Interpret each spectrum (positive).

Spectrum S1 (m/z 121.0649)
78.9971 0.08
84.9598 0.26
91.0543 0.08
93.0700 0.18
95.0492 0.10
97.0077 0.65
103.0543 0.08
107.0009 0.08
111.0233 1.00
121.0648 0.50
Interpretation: The ion is C8H9O+. A better scan would help confirm this. Much of the strong signal is not assigned to this ion. Retention 96 s.

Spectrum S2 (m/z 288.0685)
196.0641 0.01
238.0318 0.03
254.0551 0.01
256.0427 0.38 (C14H10NO2S+ (CH4O lost))
270.0585 0.12 (C15H12NO2S+ (H2O lost))
274.0532 1.00 (C14H12NO3S+ (CH2 lost))
288.0691 0.08 (precursor)
Interpretation: Best ion formula, uncertain: C15H14NO3S+. Retention 95 s.

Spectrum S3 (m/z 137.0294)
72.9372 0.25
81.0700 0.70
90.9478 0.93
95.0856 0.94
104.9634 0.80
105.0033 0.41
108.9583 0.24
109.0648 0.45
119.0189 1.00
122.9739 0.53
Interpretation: Reads as magnesium adduct ion (MgC2H9O5+). A better scan would help confirm this. Retention 96 s.

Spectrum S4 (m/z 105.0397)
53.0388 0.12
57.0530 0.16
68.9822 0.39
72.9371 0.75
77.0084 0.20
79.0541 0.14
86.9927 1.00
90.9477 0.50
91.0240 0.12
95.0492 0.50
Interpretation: Precursor loses C2H4 to 77.0084. No confident formula. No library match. Retention 97 s.

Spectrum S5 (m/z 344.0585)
100.0759 0.03
114.0914 0.06
208.8989 0.06
240.0118 0.03
266.0270 1.00 (C15H8NO2S+ (C2H6O3 lost))
269.9935 0.03
284.0378 0.20 (C15H10NO3S+ (C2H4O2 lost))
302.0479 0.04
312.0321 0.09 (C16H10NO4S+ (CH4O lost))
330.0427 0.13 (C16H12NO5S+ (CH2 lost))
Interpretation: Best ion formula, uncertain: C17H14NO5S+. Retention 95 s.

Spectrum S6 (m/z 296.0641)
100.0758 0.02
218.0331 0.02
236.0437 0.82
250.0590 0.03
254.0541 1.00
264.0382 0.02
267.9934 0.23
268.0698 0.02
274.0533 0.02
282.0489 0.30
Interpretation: Precursor loses C2H2O to 254.0541, C2H4O2 to 236.0437. Tentative formulas, best first: C13H11N3NaO4+ (score 0.16, explains 82%); C8H15N3O7P+ (score 0.12, explains 82%). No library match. Retention 96 s.

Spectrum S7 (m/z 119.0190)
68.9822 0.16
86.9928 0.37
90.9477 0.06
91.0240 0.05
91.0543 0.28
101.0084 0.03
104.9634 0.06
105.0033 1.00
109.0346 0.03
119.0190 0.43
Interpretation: Reads as magnesium adduct ion (MgC2H7O4+). Retention 95 s.

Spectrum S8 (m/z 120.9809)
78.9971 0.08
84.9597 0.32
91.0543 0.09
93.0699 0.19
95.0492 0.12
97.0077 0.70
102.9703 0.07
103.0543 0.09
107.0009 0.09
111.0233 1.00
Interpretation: Reads as inorganic or metal-containing ion. A better scan would help confirm this. Retention 97 s.

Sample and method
Acquired on: Q Exactive HF
Study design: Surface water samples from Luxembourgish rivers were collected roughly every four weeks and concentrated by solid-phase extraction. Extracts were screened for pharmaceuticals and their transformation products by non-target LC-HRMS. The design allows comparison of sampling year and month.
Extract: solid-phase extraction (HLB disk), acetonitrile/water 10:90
Setting: river, Luxembourg monitoring
Material: river surface water
Method: LC-HRMS Q Exactive HF, positive mode
Data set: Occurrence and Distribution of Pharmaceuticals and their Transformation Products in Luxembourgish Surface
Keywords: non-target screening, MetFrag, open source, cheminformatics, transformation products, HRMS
